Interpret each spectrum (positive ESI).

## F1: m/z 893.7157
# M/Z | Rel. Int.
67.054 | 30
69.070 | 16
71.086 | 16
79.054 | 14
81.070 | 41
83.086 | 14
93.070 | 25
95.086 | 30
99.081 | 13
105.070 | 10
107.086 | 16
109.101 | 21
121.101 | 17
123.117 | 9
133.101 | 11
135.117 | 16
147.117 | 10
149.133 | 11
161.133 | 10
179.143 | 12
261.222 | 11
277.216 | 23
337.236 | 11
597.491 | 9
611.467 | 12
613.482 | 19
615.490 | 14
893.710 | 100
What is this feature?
Small ions: 161.133 C12H17+, 149.133 C11H17+, 147.117 C11H15+, 135.117 C10H15+, 133.101 C10H13+, 123.117 C9H15+, 109.101 C8H13+, 107.086 C8H11+, 105.070 C8H9+, 99.081 C6H11O+, 95.086 C7H11+, 93.070 C7H9+, 83.086 C6H11+, 81.070 C6H9+, 79.054 C6H7+, 71.086 C5H11+, 69.070 C5H9+, 67.054 C5H7+. Observed at 10.9 min.

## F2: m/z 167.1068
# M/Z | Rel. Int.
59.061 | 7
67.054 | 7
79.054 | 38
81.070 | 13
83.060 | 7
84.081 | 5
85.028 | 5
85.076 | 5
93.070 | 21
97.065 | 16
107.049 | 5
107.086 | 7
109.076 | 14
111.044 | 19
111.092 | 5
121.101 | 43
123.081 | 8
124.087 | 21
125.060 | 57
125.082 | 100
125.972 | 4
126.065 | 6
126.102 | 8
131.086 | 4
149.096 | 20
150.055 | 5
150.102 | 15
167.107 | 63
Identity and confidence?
Likely formula C10H14O2 ([M+H]+, ion C10H15O2+). Observed at 12.0 min.
Assigned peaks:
  167.107 precursor
  149.096 C10H13O+ loss of H2O
  131.086 C10H11+ loss of 2 H2O
  125.060 C7H9O2+ loss of C3H6
  123.081 C8H11O+ loss of C2H4O
  111.044 C6H7O2+ loss of C4H8
  107.086 C8H11+ loss of C2H4O2
  107.049 C7H7O+ loss of C3H8O
  97.065 C6H9O+ loss of C4H6O
  93.070 C7H9+ loss of C3H6O2
  85.028 C4H5O2+ loss of C6H10
  81.070 C6H9+ loss of C4H6O2
  79.054 C6H7+ loss of C4H8O2
  67.054 C5H7+
Ranked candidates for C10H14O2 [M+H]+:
  Perillic acid, C=C(C)C1CC=C(C(=O)O)CC1 (0.10)
  6-Pentyl-2H-pyran-2-one, CCCCCc1cccc(=O)o1 (0.05)
  Nepetalactone, CC1=COC(=O)C2C(C)CCC12 (0.05)
  none of these (0.80)

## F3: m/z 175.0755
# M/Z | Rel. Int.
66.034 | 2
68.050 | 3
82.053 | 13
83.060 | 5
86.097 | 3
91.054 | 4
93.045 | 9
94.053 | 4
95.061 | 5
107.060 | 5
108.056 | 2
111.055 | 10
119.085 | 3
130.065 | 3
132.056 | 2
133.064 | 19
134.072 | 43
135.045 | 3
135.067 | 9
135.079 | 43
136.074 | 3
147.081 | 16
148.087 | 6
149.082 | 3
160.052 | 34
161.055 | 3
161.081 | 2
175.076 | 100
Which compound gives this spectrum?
Ion formula probably C11H11O2+. Observed at 10.7 min.

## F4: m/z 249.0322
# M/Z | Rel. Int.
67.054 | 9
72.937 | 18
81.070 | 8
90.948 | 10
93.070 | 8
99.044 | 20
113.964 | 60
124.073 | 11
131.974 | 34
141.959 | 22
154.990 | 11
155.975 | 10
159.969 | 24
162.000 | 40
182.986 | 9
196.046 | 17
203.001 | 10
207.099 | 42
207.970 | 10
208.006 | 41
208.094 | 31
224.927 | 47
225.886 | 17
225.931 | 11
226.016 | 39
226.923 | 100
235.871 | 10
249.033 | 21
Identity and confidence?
Probably not a sample metabolite as such: iron adduct ion, FeC7H16N3OCl+. Observed at 12.4 min.

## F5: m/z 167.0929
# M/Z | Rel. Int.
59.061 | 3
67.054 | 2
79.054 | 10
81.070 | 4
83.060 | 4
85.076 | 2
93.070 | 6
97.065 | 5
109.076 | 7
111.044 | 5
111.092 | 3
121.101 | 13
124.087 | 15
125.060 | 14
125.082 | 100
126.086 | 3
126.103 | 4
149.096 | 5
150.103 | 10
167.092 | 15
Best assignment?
Likely formula C7H10N4O ([M+H]+, ion C7H11N4O+). Observed at 11.5 min.
Assigned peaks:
  167.092 precursor
  125.082 C5H9N4+ loss of C2H2O
  124.087 C6H10N3+ loss of HNCO
  109.076 C6H9N2+ loss of CH2N2O
  83.060 C4H7N2+ loss of C3H4N2O

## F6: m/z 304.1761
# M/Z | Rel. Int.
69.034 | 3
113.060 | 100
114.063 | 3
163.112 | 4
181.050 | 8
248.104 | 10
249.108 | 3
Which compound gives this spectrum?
[M+NH4]+ of C14H22O6; a weak lead is C=C(C)C(=O)OCCOCCOCCOC(=O)C(=C)C or something close to it. Class: Carboxylic acids and derivatives. Observed at 11.6 min.
Assigned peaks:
  113.060 C6H9O2+
Ranked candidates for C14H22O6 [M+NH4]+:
  C=C(C)C(=O)OCCOCCOCCOC(=O)C(=C)C (0.42)
  none of these (0.58)

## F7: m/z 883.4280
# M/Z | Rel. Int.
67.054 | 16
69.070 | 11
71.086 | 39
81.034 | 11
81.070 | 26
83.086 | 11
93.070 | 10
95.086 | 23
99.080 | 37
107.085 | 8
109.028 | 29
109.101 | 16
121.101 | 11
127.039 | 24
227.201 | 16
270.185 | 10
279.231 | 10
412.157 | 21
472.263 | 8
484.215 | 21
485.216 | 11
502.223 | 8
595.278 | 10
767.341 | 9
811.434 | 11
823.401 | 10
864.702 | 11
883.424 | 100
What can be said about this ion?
Small ions: 127.039 C6H7O3+, 109.101 C8H13+, 109.028 C6H5O2+, 107.085 C8H11+, 99.080 C6H11O+, 95.086 C7H11+, 93.070 C7H9+, 83.086 C6H11+, 81.070 C6H9+, 81.034 C5H5O+, 71.086 C5H11+, 69.070 C5H9+, 67.054 C5H7+. Observed at 9.8 min.

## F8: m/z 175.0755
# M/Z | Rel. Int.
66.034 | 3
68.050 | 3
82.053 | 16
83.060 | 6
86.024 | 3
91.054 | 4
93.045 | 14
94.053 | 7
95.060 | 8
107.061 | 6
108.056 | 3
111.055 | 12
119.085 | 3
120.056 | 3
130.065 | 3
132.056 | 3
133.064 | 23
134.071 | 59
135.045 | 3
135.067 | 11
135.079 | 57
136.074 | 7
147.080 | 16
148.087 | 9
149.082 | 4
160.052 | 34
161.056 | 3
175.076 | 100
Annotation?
Ion formula probably C11H11O2+. Observed at 11.7 min.

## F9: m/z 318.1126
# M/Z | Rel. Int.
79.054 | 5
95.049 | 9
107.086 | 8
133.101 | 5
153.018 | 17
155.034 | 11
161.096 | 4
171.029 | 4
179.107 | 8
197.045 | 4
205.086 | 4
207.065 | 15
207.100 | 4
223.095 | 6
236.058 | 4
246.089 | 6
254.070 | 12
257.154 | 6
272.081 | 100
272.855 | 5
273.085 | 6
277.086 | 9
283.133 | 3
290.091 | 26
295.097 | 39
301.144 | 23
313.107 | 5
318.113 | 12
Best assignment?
Small ions: 155.034 C7H7O4+, 107.086 C8H11+, 95.049 C6H7O+, 79.054 C6H7+. Observed at 12.2 min.

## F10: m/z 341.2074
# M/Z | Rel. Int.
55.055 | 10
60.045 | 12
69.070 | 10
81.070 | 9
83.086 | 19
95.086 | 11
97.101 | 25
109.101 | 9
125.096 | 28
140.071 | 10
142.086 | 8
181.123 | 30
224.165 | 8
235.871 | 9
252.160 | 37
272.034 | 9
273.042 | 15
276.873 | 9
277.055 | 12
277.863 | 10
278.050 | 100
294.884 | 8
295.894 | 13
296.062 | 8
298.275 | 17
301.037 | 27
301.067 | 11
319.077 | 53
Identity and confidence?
Small ions: 142.086 C7H12NO2+, 140.071 C7H10NO2+, 125.096 C8H13O+, 109.101 C8H13+, 97.101 C7H13+, 95.086 C7H11+, 83.086 C6H11+, 81.070 C6H9+, 69.070 C5H9+, 60.045 C2H6NO+, 55.055 C4H7+. Observed at 12.5 min.

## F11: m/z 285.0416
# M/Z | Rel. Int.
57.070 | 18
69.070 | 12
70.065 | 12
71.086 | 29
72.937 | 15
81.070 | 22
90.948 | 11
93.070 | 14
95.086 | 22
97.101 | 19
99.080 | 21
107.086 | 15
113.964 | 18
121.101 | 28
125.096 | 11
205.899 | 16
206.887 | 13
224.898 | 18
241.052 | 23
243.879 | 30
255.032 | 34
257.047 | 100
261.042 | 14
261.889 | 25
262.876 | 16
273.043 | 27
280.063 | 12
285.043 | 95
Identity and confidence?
Precursor loses CO to 257.047, CH2O to 255.032, CO2 to 241.052. Small ions: 107.086 C8H11+, 99.080 C6H11O+, 95.086 C7H11+, 93.070 C7H9+, 81.070 C6H9+, 71.086 C5H11+, 70.065 C4H8N+, 69.070 C5H9+, 57.070 C4H9+. Observed at 12.5 min.

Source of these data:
Organism or sample type: Alternaria
Instrument: Q Exactive
Extract: ethyl acetate
Method: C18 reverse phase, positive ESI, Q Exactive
Material: fungal culture extract
Time: 3 weeks
Title: Chemical and Genetic Fungal Diversity
